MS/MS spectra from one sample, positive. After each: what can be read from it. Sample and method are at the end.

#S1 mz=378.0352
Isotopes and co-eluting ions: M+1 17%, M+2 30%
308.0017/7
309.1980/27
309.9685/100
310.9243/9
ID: Reads as inorganic or metal-containing ion. A better scan would help confirm this. Confidence 0.78. Retention 7.8 min. Collision energy 35.

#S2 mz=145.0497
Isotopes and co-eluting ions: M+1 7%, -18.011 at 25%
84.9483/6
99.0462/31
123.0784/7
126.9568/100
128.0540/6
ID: Best ion formula, uncertain: C6H9O4+. Some main peaks are unassigned, so the spectrum may be mixed. Retention 7.8 min. Collision energy 35.

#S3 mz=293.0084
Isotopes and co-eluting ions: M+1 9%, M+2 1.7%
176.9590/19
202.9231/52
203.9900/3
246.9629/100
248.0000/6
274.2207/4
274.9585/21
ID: Reads as inorganic or metal-containing ion. Confidence 0.65. Retention 7.8 min. Collision energy 35.

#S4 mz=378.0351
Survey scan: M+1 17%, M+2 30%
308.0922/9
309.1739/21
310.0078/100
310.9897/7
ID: Reads as inorganic or metal-containing ion. A better scan would help confirm this. Confidence 0.78. Retention 7.8 min. Collision energy 35.

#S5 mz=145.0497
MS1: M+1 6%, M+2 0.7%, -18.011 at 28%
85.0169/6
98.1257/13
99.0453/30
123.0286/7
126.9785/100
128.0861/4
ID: Best ion formula, uncertain: C6H9O4+. Some main peaks are unassigned, so the spectrum may be mixed. Retention 7.9 min. Collision energy 35.

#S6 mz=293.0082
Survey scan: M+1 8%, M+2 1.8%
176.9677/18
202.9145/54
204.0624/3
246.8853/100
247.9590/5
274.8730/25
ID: Reads as inorganic or metal-containing ion. Confidence 0.65. Retention 7.9 min. Collision energy 35.

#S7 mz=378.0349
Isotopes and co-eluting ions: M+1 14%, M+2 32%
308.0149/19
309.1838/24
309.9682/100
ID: Reads as inorganic or metal-containing ion. A better scan would help confirm this. Confidence 0.78. Retention 7.9 min. Collision energy 35.

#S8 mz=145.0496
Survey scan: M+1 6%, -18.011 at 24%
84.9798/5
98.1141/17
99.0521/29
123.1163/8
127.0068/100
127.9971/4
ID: Best ion formula, uncertain: C6H9O4+. Some main peaks are unassigned, so the spectrum may be mixed. Retention 7.9 min. Collision energy 35.

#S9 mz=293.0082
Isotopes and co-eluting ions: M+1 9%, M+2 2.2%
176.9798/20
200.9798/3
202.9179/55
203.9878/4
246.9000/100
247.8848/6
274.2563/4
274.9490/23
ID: Reads as inorganic or metal-containing ion. A better scan would help confirm this. Confidence 0.78. Retention 7.9 min. Collision energy 35.

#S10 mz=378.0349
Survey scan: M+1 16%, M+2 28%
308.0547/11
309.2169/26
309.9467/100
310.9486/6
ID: Reads as inorganic or metal-containing ion. Confidence 0.80. Retention 7.9 min. Collision energy 35.

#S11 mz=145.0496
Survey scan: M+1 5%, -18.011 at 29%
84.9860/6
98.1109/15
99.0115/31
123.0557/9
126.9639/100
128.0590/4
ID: Best ion formula, uncertain: C6H9O4+. A better scan would help confirm this. Some main peaks are unassigned, so the spectrum may be mixed. Retention 7.9 min. Collision energy 35.

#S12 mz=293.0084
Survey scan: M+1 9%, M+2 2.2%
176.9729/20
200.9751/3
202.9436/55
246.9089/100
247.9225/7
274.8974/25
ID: Reads as inorganic or metal-containing ion. A better scan would help confirm this. Confidence 0.78. Retention 7.9 min. Collision energy 35.

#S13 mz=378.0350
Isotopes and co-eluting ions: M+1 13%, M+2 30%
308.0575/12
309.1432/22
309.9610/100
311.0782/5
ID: Reads as inorganic or metal-containing ion. A better scan would help confirm this. Confidence 0.78. Retention 7.9 min. Collision energy 35.

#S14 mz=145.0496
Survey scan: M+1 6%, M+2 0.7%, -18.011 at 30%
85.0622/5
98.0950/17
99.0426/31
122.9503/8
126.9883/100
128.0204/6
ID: Best ion formula, uncertain: C6H9O4+. Some main peaks are unassigned, so the spectrum may be mixed. Retention 7.9 min. Collision energy 35.

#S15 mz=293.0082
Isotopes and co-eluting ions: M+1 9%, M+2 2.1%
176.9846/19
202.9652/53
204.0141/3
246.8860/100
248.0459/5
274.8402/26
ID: Reads as inorganic or metal-containing ion. Confidence 0.80. Retention 8.0 min. Collision energy 35.

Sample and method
Listed for the study as a whole: Jatropha curcas, blank sample
Mass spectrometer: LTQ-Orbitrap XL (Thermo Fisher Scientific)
Sample metadata: tissue: fruit; organism: Jatropha curcas; dev stage: stage 4
Study: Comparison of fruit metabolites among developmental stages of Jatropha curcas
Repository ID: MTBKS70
